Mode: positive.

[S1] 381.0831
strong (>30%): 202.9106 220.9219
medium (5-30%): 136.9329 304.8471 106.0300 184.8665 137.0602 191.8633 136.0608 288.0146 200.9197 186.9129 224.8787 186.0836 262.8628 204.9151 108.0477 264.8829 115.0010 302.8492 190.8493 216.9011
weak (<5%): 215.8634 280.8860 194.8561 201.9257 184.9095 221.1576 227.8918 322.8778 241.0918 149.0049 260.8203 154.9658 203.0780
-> Likely inorganic or metal-containing ion. It comes off at 3.3 min.

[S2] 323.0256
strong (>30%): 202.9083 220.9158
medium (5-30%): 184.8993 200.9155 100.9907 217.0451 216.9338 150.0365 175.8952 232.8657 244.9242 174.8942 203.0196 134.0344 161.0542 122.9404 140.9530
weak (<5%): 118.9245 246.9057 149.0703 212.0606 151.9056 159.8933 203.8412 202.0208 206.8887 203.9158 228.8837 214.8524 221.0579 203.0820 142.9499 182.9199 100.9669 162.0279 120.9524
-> Likely inorganic or metal-containing ion. It comes off at 3.6 min.

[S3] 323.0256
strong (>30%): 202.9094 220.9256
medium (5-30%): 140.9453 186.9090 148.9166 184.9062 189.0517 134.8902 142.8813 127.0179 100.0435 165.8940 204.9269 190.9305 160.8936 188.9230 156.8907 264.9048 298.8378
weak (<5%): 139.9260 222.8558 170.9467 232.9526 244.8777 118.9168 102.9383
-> Likely inorganic or metal-containing ion. It comes off at 4.2 min.

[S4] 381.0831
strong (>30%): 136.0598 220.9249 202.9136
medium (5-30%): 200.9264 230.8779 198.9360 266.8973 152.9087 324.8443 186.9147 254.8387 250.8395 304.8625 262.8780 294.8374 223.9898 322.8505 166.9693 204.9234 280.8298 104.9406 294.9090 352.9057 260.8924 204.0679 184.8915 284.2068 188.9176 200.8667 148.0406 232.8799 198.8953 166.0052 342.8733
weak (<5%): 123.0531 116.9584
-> Likely inorganic or metal-containing ion. It comes off at 3.4 min.

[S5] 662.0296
strong (>30%): 314.9658 312.0546 136.0604 120.9701 296.9592
medium (5-30%): 298.9233 200.9369 [C3H2NNaO4P2+•] 378.9054 198.9830 446.9189 354.9126 212.9350 299.9397 173.0704 330.0711 376.9062 542.7180 158.0397 317.9736 582.6878 394.9359 203.0419 [C5H7N4O5+] 380.8650 315.9730 352.8944 487.9962 119.0052 334.0222 300.8908 344.9853 335.0374 316.9726 385.9660 440.1932 174.8949 352.0210
-> Best ion formula, uncertain: C15H24N5NaO17P3+. This scan alone may not settle the call. It comes off at 3.4 min.

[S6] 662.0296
strong (>30%): 314.9659 334.0356 200.9311 280.8940 119.0102 266.9488 120.9655 214.0789 505.9972 216.9849 [C4HN4O7+]
medium (5-30%): 298.9291 136.0590 431.9973 218.9208 198.9717 489.7312 239.0494 296.9277 649.2455 312.0429 366.9326 450.0262 451.9968 396.9102 294.3633 250.1034 [C8H16N3O6+] 107.0059 232.0719 402.8371 502.2348 621.8953 354.9373 [C7H5N2O11P2+] 331.0544 557.2402 278.9317 413.9841
-> Best ion formula, uncertain: C15H24N5NaO17P3+. This scan alone may not settle the call. It comes off at 3.5 min.

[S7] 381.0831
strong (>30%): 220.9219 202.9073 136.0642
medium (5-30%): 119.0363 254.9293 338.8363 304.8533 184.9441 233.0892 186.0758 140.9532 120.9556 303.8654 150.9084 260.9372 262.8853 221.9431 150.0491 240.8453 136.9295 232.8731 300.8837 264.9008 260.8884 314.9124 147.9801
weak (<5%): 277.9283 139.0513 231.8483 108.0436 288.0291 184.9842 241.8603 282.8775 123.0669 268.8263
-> Likely inorganic or metal-containing ion. It comes off at 3.5 min.

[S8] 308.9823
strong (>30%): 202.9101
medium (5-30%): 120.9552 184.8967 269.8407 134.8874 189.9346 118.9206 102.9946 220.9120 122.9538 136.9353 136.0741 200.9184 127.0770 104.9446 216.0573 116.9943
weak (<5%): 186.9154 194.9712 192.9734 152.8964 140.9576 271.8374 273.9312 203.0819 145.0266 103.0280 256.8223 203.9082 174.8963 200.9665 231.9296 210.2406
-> Likely inorganic or metal-containing ion. It comes off at 4.1 min.

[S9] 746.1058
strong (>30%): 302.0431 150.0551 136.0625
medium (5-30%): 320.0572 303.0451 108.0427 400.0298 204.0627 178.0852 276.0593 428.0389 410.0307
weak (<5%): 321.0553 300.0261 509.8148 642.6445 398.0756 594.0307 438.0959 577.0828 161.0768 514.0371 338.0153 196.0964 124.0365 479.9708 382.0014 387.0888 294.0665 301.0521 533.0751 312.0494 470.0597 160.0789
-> By mass alone: 150.0551 C8H8NO2+, 136.0625 C5H6N5+. Commonly read as 136.0625 (protonated adenine), though other structures fit. It comes off at 4.0 min.

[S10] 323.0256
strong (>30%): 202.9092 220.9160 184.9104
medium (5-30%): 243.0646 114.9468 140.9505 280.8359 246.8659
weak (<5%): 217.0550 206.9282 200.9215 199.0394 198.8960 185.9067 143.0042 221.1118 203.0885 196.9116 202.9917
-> Likely inorganic or metal-containing ion. It comes off at 3.4 min.

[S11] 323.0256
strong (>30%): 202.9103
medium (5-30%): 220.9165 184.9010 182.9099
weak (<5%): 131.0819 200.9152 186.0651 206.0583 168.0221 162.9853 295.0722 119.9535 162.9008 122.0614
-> Likely inorganic or metal-containing ion. It comes off at 4.0 min.

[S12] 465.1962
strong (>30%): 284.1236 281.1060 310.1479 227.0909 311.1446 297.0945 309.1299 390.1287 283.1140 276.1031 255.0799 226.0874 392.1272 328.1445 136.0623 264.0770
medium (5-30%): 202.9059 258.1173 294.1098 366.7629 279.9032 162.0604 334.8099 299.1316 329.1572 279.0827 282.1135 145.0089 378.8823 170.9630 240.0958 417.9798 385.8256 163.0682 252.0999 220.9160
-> By mass alone: 136.0623 C5H6N5+. Commonly read as 136.0623 (protonated adenine), though other structures fit. It comes off at 3.7 min.

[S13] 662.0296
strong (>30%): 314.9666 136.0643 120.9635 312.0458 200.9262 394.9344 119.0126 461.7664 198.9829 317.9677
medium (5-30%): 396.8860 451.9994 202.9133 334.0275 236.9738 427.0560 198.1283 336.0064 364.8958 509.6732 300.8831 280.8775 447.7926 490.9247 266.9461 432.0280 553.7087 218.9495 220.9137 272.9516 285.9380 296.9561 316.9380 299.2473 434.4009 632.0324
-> Ion C15H24N5NaO17P3+, likely [M+Na]+ of C15H24N5O17P3; structure open. This scan alone may not settle the call. It comes off at 3.8 min.

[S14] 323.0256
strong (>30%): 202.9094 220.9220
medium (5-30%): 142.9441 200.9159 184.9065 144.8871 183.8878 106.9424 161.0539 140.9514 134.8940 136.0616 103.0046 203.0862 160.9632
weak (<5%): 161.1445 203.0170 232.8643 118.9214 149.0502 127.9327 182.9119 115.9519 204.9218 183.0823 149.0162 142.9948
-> Likely inorganic or metal-containing ion. It comes off at 3.9 min.

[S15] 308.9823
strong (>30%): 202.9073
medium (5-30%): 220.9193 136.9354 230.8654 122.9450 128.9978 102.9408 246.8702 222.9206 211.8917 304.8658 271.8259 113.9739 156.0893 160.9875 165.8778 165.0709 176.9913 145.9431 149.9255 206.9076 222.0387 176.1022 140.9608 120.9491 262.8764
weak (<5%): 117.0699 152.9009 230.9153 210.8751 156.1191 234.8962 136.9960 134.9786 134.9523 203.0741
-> Likely inorganic or metal-containing ion. It comes off at 4.0 min.

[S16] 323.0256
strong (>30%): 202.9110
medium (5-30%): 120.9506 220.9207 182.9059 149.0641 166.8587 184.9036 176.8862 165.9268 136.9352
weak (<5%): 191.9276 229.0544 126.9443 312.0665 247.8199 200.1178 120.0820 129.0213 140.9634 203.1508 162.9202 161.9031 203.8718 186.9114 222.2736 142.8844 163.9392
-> Likely inorganic or metal-containing ion. It comes off at 3.7 min.

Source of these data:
Listed for the study as a whole: Human, Rat, Mouse, Monkey
Mass spectrometer: 6530 QTOF/MS
Material: liver microsomes
Time: 4 h
Study: sildenafil citrate in vitro metabolism data at human, rat, mouse, monkey, dog microsome
Keywords: sildenafil, liver microsome, metabolite, metabolism
